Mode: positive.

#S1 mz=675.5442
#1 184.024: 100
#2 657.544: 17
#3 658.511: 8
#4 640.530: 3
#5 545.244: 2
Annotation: Tentative composition C37H76N2O6P+. Retention time: 974 s.

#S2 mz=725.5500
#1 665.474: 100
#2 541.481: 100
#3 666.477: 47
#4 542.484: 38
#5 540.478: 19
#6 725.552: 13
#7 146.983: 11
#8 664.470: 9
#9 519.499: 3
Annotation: Tentative composition C39H77N2NaO6P+. The selected precursor is its M+2 isotope peak. Retention time: 979 s.

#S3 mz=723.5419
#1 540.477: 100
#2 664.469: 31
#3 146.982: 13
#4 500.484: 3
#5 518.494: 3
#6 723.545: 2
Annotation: Tentatively the lipid SM 34:2;O2 (C39H77N2O6P, [M+Na]+). Retention time: 987 s.
Peaks: 146.982: C2H5NaO4P+ | 664.469: C36H68NNaO6P+ loss of C3H9N | 723.545: C39H77N2NaO6P+ precursor

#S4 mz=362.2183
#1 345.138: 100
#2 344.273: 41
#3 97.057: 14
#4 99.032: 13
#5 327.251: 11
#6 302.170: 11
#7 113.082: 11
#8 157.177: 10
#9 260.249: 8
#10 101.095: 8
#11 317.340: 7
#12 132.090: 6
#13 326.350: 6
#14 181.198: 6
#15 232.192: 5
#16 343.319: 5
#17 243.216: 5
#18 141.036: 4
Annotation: Tentative composition C17H32NO7+. A better scan would help confirm this. Retention time: 1005 s.

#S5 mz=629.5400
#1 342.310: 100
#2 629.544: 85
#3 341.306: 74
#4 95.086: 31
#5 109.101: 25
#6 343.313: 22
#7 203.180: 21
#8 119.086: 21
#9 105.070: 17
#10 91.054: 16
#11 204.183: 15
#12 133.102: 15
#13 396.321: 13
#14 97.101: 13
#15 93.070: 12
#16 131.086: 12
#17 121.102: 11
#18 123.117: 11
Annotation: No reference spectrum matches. No formula scored well. Low-mass fragments fit 133.102 C10H13+, 131.086 C10H11+, 123.117 C9H15+, 121.102 C9H13+, 119.086 C9H11+, 109.101 C8H13+, 105.070 C8H9+, 97.101 C7H13+, 95.086 C7H11+, 93.070 C7H9+, 91.054 C7H7+. Retention time: 1018 s.

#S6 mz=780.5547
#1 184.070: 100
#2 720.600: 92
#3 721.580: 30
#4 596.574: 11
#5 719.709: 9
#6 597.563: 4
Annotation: Tentative composition C44H79NO8P+. A better scan would help confirm this. Retention time: 1024 s.

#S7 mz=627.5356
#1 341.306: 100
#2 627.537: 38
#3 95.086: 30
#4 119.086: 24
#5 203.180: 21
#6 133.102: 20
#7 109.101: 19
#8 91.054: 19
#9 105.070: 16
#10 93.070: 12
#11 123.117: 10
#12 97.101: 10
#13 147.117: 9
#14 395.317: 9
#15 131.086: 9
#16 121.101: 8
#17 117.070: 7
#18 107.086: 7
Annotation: Tentative composition C41H71O4+. Retention time: 1028 s.
Peaks: 91.054: C7H7+ | 93.070: C7H9+ | 95.086: C7H11+ | 97.101: C7H13+ | 105.070: C8H9+ | 107.086: C8H11+ | 109.101: C8H13+ | 117.070: C9H9+ | 119.086: C9H11+ | 121.101: C9H13+ | 123.117: C9H15+ | 131.086: C10H11+ | 133.102: C10H13+ | 147.117: C11H15+ | 203.180: C15H23+ | 341.306: C21H41O3+ | 395.317: C24H43O4+ | 627.537: C41H71O4+ precursor

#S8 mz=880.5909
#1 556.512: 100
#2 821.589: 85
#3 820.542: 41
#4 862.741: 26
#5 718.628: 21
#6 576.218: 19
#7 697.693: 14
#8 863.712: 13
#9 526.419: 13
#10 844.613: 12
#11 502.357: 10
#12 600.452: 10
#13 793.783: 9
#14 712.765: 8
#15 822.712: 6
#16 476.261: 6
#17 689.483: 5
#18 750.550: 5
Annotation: Tentative composition C45H87NO13P+. Retention time: 1032 s.
Peaks: 556.512: C37H66NO2+ | 821.589: C44H86O11P+ loss of CHNO2

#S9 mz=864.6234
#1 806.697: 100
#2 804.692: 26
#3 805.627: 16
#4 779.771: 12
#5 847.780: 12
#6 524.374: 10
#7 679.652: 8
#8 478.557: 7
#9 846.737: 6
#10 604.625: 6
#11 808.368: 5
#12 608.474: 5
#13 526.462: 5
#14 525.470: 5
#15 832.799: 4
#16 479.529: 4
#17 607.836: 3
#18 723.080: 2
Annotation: Tentative composition C46H90NO11S+. A better scan would help confirm this. Some main peaks are unassigned, so the spectrum may be mixed. Retention time: 1041 s.

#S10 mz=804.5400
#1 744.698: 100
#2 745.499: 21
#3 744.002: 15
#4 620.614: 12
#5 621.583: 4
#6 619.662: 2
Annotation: Tentative composition C44H78NNaO8P+. The selected precursor is its M+2 isotope peak. Retention time: 1044 s.

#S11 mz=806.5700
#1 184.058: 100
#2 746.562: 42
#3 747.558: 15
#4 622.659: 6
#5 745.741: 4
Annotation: Tentative composition C46H81NO8P+. A better scan would help confirm this. Retention time: 1049 s.

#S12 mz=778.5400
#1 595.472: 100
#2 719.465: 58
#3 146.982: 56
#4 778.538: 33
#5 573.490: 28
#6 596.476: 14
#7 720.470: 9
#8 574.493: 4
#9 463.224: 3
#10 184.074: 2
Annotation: Tentative composition C42H78NNaO8P+. Likely class: Glycerophospholipids. Retention time: 1052 s.
Peaks: 146.982: C2H5NaO4P+ | 573.490: C37H65O4+ | 719.465: C39H69NaO8P+ loss of C3H9N | 778.538: C42H78NNaO8P+ precursor

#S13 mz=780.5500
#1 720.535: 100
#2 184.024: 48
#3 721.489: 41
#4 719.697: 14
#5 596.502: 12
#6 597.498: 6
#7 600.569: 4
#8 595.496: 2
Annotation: Tentative composition C44H79NO8P+. A better scan would help confirm this. Retention time: 1066 s.
Peaks: 184.024: C7H6NO5+ | 596.502: C32H71NO6P+ | 720.535: C42H75NO6P+ loss of C2H4O2

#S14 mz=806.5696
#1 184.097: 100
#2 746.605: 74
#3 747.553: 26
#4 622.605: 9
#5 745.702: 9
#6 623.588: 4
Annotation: Tentative composition C46H81NO8P+. A better scan would help confirm this. Retention time: 1069 s.

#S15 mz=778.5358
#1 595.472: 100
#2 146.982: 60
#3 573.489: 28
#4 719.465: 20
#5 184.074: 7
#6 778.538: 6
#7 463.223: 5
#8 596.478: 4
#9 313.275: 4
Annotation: Tentative composition C42H78NNaO8P+. Likely class: Glycerophospholipids. Retention time: 1075 s.
Peaks: 146.982: C2H5NaO4P+ | 463.223: C23H37NaO6P+ | 573.489: C37H65O4+ | 719.465: C39H69NaO8P+ loss of C3H9N | 778.538: C42H78NNaO8P+ precursor

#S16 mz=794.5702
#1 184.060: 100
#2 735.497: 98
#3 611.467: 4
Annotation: C45H81NO8P+; most likely C45H80NO8P as [M+H]+. No structure assigned. A better scan would help confirm this. Retention time: 1076 s.
Peaks: 184.060: C8H10NO4+ | 735.497: C42H72O8P+ loss of C3H9N

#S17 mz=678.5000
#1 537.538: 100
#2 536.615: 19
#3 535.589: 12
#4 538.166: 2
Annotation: Likely inorganic or metal-containing ion. A better scan would help confirm this. Retention time: 1082 s.

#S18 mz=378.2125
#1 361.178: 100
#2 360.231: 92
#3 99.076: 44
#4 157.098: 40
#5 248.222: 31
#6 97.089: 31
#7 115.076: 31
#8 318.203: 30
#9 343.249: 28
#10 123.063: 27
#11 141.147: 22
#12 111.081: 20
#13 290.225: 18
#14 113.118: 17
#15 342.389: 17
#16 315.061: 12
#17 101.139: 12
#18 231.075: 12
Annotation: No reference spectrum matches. No formula scored well. Low-mass fragments fit 157.098 C7H13N2O2+, 115.076 C6H11O2+, 111.081 C7H11O+. Retention time: 1084 s.

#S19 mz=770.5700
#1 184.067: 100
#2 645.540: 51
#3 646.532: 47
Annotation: Tentative composition C43H81NO8P+. Some main peaks are unassigned, so the spectrum may be mixed. Retention time: 1089 s.

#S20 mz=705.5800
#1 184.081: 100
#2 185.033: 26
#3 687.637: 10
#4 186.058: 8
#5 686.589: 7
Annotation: Tentative composition C40H82O7P+. A better scan would help confirm this. Some main peaks are unassigned, so the spectrum may be mixed. Retention time: 1090 s.

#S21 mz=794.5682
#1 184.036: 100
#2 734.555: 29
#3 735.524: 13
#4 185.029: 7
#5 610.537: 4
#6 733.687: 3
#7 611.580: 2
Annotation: Tentative composition C45H81NO8P+. Retention time: 1111 s.
Peaks: 184.036: C4H11NO5P+ | 735.524: C42H74NO7P+•

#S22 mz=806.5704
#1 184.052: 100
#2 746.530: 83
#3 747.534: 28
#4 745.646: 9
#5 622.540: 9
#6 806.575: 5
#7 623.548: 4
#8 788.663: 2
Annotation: Tentatively the lipid PC 38:6 (C46H80NO8P, [M+H]+). Retention time: 1113 s.
Peaks: 622.540: C38H72NO5+ | 806.575: C46H81NO8P+ precursor

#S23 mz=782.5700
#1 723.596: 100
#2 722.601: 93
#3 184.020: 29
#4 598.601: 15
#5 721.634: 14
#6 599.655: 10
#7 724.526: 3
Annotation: Tentative composition C44H81NO8P+. A better scan would help confirm this. Retention time: 1139 s.

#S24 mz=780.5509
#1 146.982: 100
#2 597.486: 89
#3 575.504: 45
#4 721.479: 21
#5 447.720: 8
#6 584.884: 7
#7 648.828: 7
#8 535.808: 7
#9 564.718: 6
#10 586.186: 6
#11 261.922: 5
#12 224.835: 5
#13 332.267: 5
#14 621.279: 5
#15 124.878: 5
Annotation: C42H80NNaO8P+; most likely C42H80NO8P as [M+Na]+. No structure assigned. Likely class: Glycerophospholipids. Retention time: 1142 s.
Peaks: 146.982: C2H5NaO4P+ | 721.479: C39H71NaO8P+ loss of C3H9N

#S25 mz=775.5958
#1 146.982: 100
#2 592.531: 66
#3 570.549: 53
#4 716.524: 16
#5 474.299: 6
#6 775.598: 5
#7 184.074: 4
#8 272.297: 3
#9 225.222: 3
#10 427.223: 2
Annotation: Tentative composition C42H84N2O8P+. A better scan would help confirm this. Retention time: 1161 s.
Peaks: 184.074: C5H15NO4P+ | 474.299: C24H45NO6P+ | 592.531: C37H70NO4+ | 716.524: C39H75NO8P+ loss of C3H9N | 775.598: C42H84N2O8P+ precursor

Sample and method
Instrument: LTQ Velos ETD
Method: LC-MS/MS lipidomics, positive mode
Run type: pooled QC
Project: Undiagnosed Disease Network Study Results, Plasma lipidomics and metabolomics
